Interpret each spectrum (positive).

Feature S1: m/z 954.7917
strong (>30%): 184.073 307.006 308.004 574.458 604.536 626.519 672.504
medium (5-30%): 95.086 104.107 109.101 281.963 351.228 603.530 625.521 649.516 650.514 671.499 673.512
Low-mass fragments fit 109.101 C8H13+, 104.107 C5H14NO+, 95.086 C7H11+. Commonly read as 104.107 (choline), though other structures fit. RT 69.7 min.

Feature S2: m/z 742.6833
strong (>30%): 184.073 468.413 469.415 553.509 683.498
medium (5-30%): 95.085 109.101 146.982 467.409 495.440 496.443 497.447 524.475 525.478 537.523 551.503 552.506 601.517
Low-mass fragments fit 109.101 C8H13+, 95.085 C7H11+. RT 67.9 min.

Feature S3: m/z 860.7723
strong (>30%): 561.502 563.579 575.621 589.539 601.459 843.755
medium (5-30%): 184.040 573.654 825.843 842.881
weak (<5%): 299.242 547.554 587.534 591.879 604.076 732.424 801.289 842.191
Tentative composition C54H102NO6+. RT 69.5 min.

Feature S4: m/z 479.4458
strong (>30%): 95.086 [C7H11+] 97.101 [C7H13+] 111.117 [C8H15+]
medium (5-30%): 109.101 [C8H13+] 121.101 [C9H13+] 123.117 [C9H15+] 125.133 [C9H17+] 135.117 [C10H15+] 137.132 [C10H17+] 155.143 [C10H19O+] 213.184 [C13H25O2+] 479.447 [C31H59O3+ precursor]
weak (<5%): 107.086 [C8H11+] 149.132 151.149 233.144 317.234 443.826
Tentative composition C31H59O3+. RT 69.6 min.

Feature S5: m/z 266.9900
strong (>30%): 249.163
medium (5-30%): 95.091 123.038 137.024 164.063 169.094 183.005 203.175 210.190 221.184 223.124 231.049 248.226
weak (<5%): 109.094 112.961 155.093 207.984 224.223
Reads as inorganic or metal-containing ion. A better scan would help confirm this. RT 68.1 min.

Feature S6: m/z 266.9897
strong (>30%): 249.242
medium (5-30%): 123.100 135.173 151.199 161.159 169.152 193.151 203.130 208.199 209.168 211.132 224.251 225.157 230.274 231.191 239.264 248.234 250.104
Reads as inorganic or metal-containing ion. A better scan would help confirm this. RT 69.8 min.

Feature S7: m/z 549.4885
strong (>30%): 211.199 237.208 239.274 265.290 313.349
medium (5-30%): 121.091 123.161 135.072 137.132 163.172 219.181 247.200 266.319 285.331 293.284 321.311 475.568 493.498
Tentative composition C35H65O4+. RT 69.0 min.

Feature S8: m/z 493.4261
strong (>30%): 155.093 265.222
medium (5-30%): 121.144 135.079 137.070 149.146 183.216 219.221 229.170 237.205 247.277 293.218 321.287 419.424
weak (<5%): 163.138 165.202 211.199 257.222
The ion is C31H57O4+. A better scan would help confirm this. RT 68.0 min.

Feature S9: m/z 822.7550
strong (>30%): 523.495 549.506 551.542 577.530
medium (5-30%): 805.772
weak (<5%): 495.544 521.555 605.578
Tentative composition C51H100NO6+. RT 69.9 min.

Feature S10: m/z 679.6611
strong (>30%): 95.086 [C7H11+] 97.101 [C7H13+] 109.101 [C8H13+] 111.117 [C8H15+] 239.236 [C16H31O+] 313.273 [C19H37O3+]
medium (5-30%): 123.117 [C9H15+] 125.133 [C9H17+] 133.086 137.132 [C10H17+] 184.073 221.228 257.247 [C16H33O2+] 511.261 549.318 605.377 661.436 679.661 [C44H87O4+ precursor]
Tentative composition C44H87O4+. RT 68.0 min.

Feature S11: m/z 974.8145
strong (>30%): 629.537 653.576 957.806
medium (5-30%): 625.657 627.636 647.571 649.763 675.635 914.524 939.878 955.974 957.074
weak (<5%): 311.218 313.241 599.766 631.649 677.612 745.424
The ion is C63H108NO6+. A better scan would help confirm this. RT 69.7 min.

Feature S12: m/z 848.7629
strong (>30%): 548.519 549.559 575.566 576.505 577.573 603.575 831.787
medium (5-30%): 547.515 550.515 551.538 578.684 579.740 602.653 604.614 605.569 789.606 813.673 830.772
Tentative composition C53H100NO6+. What was isolated is the M+2 isotope of that ion. RT 69.1 min.

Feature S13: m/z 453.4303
strong (>30%): 95.086 [C7H11+] 155.143 [C10H19O+] 453.430 [C29H57O3+ precursor]
medium (5-30%): 97.101 [C7H13+] 99.117 [C7H15+] 109.101 [C8H13+] 123.117 [C9H15+] 137.133 [C10H17+] 173.154 [C10H21O2+] 213.181
weak (<5%): 121.882 121.967 127.149 [C9H19+] 134.873 205.965 210.163 236.108 327.078
Tentative composition C29H57O3+. RT 69.6 min.

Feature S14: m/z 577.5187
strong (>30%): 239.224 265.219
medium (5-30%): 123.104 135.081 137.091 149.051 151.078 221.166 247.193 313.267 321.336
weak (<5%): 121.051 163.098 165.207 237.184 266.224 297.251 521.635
The ion is C37H69O4+. A better scan would help confirm this. RT 69.8 min.

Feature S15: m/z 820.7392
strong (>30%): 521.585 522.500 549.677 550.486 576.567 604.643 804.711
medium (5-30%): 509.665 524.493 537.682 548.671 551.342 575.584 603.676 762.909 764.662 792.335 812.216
Tentative composition C51H98NO6+. RT 68.9 min.

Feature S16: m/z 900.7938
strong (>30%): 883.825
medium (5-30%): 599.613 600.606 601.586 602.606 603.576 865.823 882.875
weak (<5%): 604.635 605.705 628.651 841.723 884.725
The ion is C57H104NO6+. What was isolated is the M+2 isotope of that ion. RT 69.3 min.

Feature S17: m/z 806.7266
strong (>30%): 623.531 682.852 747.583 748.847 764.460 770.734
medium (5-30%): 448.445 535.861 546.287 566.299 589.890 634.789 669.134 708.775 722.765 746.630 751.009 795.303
Tentative composition C50H96NO6+. A better scan would help confirm this. RT 68.5 min.

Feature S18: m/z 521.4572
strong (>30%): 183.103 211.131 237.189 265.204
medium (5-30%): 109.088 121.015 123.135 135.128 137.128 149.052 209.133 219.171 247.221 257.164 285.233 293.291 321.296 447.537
The ion is C33H61O4+. A better scan would help confirm this. RT 69.0 min.

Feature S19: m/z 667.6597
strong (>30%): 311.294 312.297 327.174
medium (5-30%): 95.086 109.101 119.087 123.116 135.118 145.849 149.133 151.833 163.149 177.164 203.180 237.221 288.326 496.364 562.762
Low-mass fragments fit 149.133 C11H17+, 123.116 C9H15+, 109.101 C8H13+, 95.086 C7H11+. RT 68.6 min.

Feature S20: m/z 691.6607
strong (>30%): 95.086 [C7H11+] 97.101 [C7H13+] 109.101 [C8H13+] 111.117 [C8H15+] 265.252 [C18H33O+] 339.289 [C21H39O3+] 691.655 [C45H87O4+ precursor]
medium (5-30%): 107.086 [C8H11+] 121.101 [C9H13+] 123.117 [C9H15+] 125.132 [C9H17+] 135.117 [C10H15+] 137.133 [C10H17+] 149.132 [C11H17+] 151.148 [C11H19+] 165.164 [C12H21+] 184.074 247.242 [C18H31+]
Tentative composition C45H87O4+. RT 67.5 min.

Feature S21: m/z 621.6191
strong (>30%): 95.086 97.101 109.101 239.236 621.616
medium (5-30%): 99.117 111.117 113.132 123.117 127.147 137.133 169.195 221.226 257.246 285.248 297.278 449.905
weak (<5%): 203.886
Ranked ion formulas (unconfirmed): C41H81O3+ 0.56. Top candidate: [M+H]+ of C41H80O3. Under C41H81O3+: assigned ions: 297.278 C19H37O2+, 221.226 C16H29+, 169.195 C12H25+, 137.133 C10H17+, 127.147 C9H19+, 123.117 C9H15+, 113.132 C8H17+, 111.117 C8H15+, 109.101 C8H13+, 99.117 C7H15+, 97.101 C7H13+, 95.086 C7H11+. RT 67.4 min.

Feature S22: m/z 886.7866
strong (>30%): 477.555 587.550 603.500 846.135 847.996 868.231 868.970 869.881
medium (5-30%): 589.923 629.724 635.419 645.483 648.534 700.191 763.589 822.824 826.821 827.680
Tentative composition C56H104NO6+. RT 69.6 min.

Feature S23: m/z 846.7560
strong (>30%): 549.486 [C35H65O4+] 573.489 [C37H65O4+] 575.508 601.556 [C40H73O3+] 829.733
medium (5-30%): 523.480 547.496 [C35H65NO3+•] 551.565 577.627 [C40H81O+] 603.469 811.765
weak (<5%): 261.214 289.245 313.332 521.635 545.444 550.517 629.657
The ion is C53H100NO6+. Class: Glycerolipids. RT 69.4 min.

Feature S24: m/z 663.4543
strong (>30%): 495.266 [C30H40O4P+] 551.328 [C34H48O4P+]
medium (5-30%): 439.203 [C26H32O4P+] 607.391 [C38H56O4P+]
[M+H]+ of C42H63O4P, probably Tris(2,4-di-tert-butylphenyl)phosphate, CC(C)(C)c1ccc(OP(=O)(Oc2ccc(C(C)(C)C)cc2C(C)(C)C)Oc2ccc(C(C)(C)C)cc2C(C)(C)C)c(C(C)(C)C)c1. Class: Organic phosphoric acids and derivatives. RT 68.7 min.
Chance of each structure for C42H63O4P [M+H]+: Tris(2,4-di-tert-butylphenyl)phosphate, CC(C)(C)c1ccc(OP(=O)(Oc2ccc(C(C)(C)C)cc2C(C)(C)C)Oc2ccc(C(C)(C)C)cc2C(C)(C)C)c(C(C)(C)C)c1: 0.80 | tris(3,5-ditert-butylphenyl) phosphate, CC(C)(C)c1cc(OP(=O)(Oc2cc(C(C)(C)C)cc(C(C)(C)C)c2)Oc2cc(C(C)(C)C)cc(C(C)(C)C)c2)cc(C(C)(C)C)c1: 0.04 | other: 0.16

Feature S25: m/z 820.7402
strong (>30%): 521.491 [C34H65O3+] 523.533 547.497 [C35H65NO3+•] 549.475 [C34H63NO4+•] 575.540 [C38H71O3+] 803.784
medium (5-30%): 577.595 603.553
weak (<5%): 263.210 313.353 493.581 495.546 519.616 522.874 551.550 785.696
Tentative composition C51H98NO6+. RT 69.1 min.

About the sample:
Organism: Homo sapiens
MS platform: LTQ Orbitrap Velos
Preparation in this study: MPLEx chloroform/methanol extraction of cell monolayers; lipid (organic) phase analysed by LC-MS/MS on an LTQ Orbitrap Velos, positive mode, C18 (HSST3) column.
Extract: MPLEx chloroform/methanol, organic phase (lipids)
Strain: Calu-3
Treatment: mock infection
Method: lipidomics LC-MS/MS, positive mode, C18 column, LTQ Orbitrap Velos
Time: 7 h
Material: cultured lung cells, lipid extract
Study: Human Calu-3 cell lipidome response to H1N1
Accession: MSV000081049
